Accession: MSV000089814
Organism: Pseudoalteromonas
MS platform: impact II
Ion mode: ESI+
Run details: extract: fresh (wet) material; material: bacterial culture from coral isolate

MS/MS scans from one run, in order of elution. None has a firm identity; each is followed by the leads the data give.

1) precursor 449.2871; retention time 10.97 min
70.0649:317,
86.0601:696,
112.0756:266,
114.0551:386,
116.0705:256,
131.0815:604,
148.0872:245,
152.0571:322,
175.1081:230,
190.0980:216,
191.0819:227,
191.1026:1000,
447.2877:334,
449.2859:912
Low-mass fragments fit 131.0815 C5H11N2O2+, 116.0705 C5H10NO2+, 114.0551 C5H8NO2+, 112.0756 C6H10NO+, 86.0601 C4H8NO+, 70.0649 C4H8N+. Formula candidates: C22H37N6O4+ 0.08.

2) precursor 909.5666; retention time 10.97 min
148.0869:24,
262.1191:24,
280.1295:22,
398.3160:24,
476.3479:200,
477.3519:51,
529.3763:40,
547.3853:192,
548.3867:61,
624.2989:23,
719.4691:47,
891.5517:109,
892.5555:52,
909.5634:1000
Ion C44H77N8O12+, likely [M+H]+ of C44H76N8O12; structure open. Confidence 0.85.
Candidates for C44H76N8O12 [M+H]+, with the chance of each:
  CCCCCCCC=CCCCCCCCC(=O)NC(Cc1cnc[nH]1)C(O)CC(O)CC(=O)NC(C)C(=O)NC(CCCN(O)C(C)=O)C(=O)NC(CCCN(O)C(C)=O)C(=O)O (in silico) 0.11
  other 0.89

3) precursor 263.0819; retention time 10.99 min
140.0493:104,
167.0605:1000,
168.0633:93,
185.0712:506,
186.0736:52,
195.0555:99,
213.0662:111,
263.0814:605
Tentatively furan-2-yl(9H-pyrido[3,4-b]indol-1-yl)methanone, O=C(c1ccco1)c1nccc2c1[nH]c1ccccc12 (C16H10N2O2, [M+H]+). Confidence 0.66.
Candidates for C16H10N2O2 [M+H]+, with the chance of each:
  furan-2-yl(9H-pyrido[3,4-b]indol-1-yl)methanone, O=C(c1ccco1)c1nccc2c1[nH]c1ccccc12 0.66
  furan-2-yl(pyrrolo[1,2-a]quinoxalin-4-yl)methanone, O=C(c1ccco1)c1nc2ccccc2n2cccc12 0.03
  other 0.31

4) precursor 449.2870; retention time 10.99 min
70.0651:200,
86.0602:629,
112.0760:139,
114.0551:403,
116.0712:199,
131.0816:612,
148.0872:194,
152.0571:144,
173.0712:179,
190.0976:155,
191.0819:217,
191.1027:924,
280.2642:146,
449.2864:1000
Low-mass fragments fit 131.0816 C5H11N2O2+, 116.0712 C5H10NO2+, 114.0551 C5H8NO2+, 112.0760 C6H10NO+, 86.0602 C4H8NO+, 70.0651 C4H8N+.

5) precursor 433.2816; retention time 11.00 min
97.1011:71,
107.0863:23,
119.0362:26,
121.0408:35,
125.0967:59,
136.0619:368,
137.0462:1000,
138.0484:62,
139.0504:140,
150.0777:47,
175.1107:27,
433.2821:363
Low-mass fragments fit 139.0504 C6H7N2O2+, 136.0619 C5H6N5+, 125.0967 C8H13O+, 97.1011 C7H13+.

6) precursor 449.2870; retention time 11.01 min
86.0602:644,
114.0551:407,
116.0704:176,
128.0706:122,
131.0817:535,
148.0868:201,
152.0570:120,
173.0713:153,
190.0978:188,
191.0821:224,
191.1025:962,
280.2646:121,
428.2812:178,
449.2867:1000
Low-mass fragments fit 148.0868 C8H10N3+, 131.0817 C5H11N2O2+, 128.0706 C6H10NO2+, 116.0704 C5H10NO2+, 114.0551 C5H8NO2+, 86.0602 C4H8NO+. Formula candidates: C22H37N6O4+ 0.10.

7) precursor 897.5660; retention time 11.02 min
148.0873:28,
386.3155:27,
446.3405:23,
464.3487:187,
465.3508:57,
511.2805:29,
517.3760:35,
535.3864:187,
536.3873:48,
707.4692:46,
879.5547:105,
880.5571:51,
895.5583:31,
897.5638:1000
Losses from the precursor: H2O to 879.5547. Ion C43H77N8O12+, likely [M+H]+ of C43H76N8O12; structure open. Confidence 0.76.
Candidates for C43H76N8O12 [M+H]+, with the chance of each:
  CCCCCCCCCCCCCCCC(=O)NC(Cc1cnc[nH]1)C(O)CC(O)CC(=O)NC(C)C(=O)NC(CCCN(O)C(C)=O)C(=O)NC(CCCN(O)C(C)=O)C(=O)O (in silico) 0.12
  other 0.88

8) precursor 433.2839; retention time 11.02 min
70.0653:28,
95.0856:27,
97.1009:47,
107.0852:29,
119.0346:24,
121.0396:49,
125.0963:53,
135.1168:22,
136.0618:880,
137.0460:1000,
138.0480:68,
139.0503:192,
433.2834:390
Low-mass fragments fit 139.0503 C6H7N2O2+, 136.0618 C5H6N5+, 125.0963 C8H13O+.

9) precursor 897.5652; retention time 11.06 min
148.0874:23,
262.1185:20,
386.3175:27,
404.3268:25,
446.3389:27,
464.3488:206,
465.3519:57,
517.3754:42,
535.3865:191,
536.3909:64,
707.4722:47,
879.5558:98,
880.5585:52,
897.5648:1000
Losses from the precursor: H2O to 879.5558. Ion C43H77N8O12+, likely [M+H]+ of C43H76N8O12; structure open. Confidence 0.76.
Candidates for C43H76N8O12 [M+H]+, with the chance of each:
  CCCCCCCCCCCCCCCC(=O)NC(Cc1cnc[nH]1)C(O)CC(O)CC(=O)NC(C)C(=O)NC(CCCN(O)C(C)=O)C(=O)NC(CCCN(O)C(C)=O)C(=O)O (in silico) 0.12
  other 0.88

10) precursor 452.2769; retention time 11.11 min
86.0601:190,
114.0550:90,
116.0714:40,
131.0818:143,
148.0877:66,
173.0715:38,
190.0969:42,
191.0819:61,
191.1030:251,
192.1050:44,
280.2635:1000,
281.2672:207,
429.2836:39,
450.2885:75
Low-mass fragments fit 131.0818 C5H11N2O2+, 114.0550 C5H8NO2+, 86.0601 C4H8NO+.

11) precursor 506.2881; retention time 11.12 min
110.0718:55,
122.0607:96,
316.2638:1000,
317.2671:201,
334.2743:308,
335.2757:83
Best ion formula, uncertain: C24H45NO8P+. This ion alone may not settle the call. Confidence 0.50.

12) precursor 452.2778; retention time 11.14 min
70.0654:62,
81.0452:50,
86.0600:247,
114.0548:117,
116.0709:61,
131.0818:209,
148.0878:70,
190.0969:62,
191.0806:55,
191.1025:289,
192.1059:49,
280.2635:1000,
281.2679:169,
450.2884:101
Low-mass fragments fit 131.0818 C5H11N2O2+, 116.0709 C5H10NO2+, 114.0548 C5H8NO2+, 86.0600 C4H8NO+, 70.0654 C4H8N+. Formula candidates: C20H42N3O6S+ 0.13.

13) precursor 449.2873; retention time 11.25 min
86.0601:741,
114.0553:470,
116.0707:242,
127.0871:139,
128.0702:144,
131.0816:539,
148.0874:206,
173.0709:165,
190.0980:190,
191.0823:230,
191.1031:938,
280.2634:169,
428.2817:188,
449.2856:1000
Low-mass fragments fit 131.0816 C5H11N2O2+, 127.0871 C6H11N2O+, 116.0707 C5H10NO2+, 114.0553 C5H8NO2+, 86.0601 C4H8NO+. Formula candidates: C22H37N6O4+ 0.10.

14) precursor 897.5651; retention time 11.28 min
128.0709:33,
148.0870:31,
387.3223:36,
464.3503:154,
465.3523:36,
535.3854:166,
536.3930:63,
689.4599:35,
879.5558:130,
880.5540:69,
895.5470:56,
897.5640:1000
Losses from the precursor: H2O to 879.5558. Ion C43H77N8O12+, likely [M+H]+ of C43H76N8O12; structure open. Confidence 0.74.
Candidates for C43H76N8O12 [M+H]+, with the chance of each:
  CCCCCCCCCCCCCCCC(=O)NC(Cc1cnc[nH]1)C(O)CC(O)CC(=O)NC(C)C(=O)NC(CCCN(O)C(C)=O)C(=O)NC(CCCN(O)C(C)=O)C(=O)O (in silico) 0.12
  other 0.88

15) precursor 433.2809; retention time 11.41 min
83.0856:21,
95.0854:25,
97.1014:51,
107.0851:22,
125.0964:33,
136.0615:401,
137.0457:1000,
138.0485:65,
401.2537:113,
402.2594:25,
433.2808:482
Losses from the precursor: CH4O to 401.2537. Low-mass fragments fit 137.0457 C5H5N4O+, 136.0615 C5H6N5+, 97.1014 C7H13+.

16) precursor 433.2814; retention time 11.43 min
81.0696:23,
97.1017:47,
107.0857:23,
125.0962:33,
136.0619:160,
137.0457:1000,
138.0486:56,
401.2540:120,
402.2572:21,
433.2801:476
Losses from the precursor: CH4O to 401.2540. Low-mass fragments fit 137.0457 C5H5N4O+, 136.0619 C5H6N5+.

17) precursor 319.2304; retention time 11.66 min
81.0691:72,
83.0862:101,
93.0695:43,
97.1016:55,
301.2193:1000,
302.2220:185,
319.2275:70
Losses from the precursor: H2O to 301.2193. Ion C17H35O3S+, likely [M+H]+ of C17H34O3S; structure open. Confidence 0.82.

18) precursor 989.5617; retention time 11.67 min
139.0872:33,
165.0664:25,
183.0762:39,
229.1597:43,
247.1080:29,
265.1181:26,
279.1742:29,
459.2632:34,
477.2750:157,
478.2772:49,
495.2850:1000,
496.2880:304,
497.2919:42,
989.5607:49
Best ion formula, uncertain: C58H77N4O10+. Confidence 0.66.

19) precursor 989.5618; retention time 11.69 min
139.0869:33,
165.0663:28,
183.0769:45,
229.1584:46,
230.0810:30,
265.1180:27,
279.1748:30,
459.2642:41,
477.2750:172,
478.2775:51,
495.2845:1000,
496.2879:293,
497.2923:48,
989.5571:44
Best ion formula, uncertain: C58H77N4O10+. Confidence 0.66.

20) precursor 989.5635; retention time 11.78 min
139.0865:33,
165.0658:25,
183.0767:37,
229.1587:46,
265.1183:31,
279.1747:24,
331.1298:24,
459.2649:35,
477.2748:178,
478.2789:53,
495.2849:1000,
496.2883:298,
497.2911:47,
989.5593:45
Best ion formula, uncertain: C58H77N4O10+. Confidence 0.66.

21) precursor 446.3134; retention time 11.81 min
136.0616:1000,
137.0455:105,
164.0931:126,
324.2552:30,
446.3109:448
Best ion formula, uncertain: C24H40N5O3+. Confidence 0.64.
Candidates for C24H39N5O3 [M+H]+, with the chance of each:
  O=C(O)CCCCCCCCCCCCCCCCCC(=O)Nc1ncnc2nc[nH]c12 (in silico) 0.14
  CCCCCCCCCCCCCC(=O)Nc1ncnc2c1ncn2C1CCC(CO)O1 0.05
  other 0.81

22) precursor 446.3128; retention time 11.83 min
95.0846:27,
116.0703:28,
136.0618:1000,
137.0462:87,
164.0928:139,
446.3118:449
Best ion formula, uncertain: C24H40N5O3+. Confidence 0.64.
Candidates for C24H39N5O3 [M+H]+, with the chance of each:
  O=C(O)CCCCCCCCCCCCCCCCCC(=O)Nc1ncnc2nc[nH]c12 (in silico) 0.14
  CCCCCCCCCCCCCC(=O)Nc1ncnc2c1ncn2C1CCC(CO)O1 0.05
  other 0.81

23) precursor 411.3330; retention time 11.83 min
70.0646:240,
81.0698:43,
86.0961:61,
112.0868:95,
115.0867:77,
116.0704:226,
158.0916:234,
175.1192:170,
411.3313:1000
A weak lead: FA 16:1 amide of arginine, C22H42N4O3, [M+H]+. Confidence 0.66.

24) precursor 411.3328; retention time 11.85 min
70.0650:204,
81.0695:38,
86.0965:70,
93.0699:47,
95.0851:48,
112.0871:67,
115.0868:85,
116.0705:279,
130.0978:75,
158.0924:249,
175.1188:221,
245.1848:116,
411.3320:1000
A weak lead: FA 16:1 amide of arginine, C22H42N4O3, [M+H]+. Confidence 0.64.

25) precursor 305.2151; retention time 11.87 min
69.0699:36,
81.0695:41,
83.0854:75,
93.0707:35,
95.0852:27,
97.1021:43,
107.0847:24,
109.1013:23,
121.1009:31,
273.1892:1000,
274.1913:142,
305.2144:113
Losses from the precursor: CH4O to 273.1892. Low-mass fragments fit 83.0854 C6H11+. Formula candidates: C16H33O3S+ 0.12.

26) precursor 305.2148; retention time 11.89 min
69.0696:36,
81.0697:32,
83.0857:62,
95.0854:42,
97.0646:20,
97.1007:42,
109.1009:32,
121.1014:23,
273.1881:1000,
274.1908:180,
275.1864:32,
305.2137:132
Losses from the precursor: CH4O to 273.1881. Low-mass fragments fit 83.0857 C6H11+. Formula candidates: C16H33O3S+ 0.76. The first would be C16H32O3S as [M+H]+.

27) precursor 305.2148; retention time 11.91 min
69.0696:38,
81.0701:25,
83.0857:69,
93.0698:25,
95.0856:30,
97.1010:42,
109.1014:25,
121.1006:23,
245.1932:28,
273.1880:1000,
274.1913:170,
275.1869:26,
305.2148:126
Losses from the precursor: CH4O to 273.1880. Low-mass fragments fit 83.0857 C6H11+. Formula candidates: C16H33O3S+ 0.78. The first would be C16H32O3S as [M+H]+.

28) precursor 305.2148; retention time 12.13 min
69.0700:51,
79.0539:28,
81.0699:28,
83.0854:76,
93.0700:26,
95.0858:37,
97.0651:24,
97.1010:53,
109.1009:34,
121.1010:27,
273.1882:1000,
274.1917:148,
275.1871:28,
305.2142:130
Losses from the precursor: CH4O to 273.1882. Low-mass fragments fit 97.1010 C7H13+, 83.0854 C6H11+, 69.0700 C5H9+. Formula candidates: C16H33O3S+ 0.81. The first would be C16H32O3S as [M+H]+.

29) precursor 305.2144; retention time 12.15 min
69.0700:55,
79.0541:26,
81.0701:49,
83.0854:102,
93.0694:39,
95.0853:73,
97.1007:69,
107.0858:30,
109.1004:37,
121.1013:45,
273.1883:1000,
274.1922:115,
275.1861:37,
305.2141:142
Losses from the precursor: CH4O to 273.1883. Low-mass fragments fit 97.1007 C7H13+, 95.0853 C7H11+, 83.0854 C6H11+, 69.0700 C5H9+. Formula candidates: C16H33O3S+ 0.90. The first would be C16H32O3S as [M+H]+.
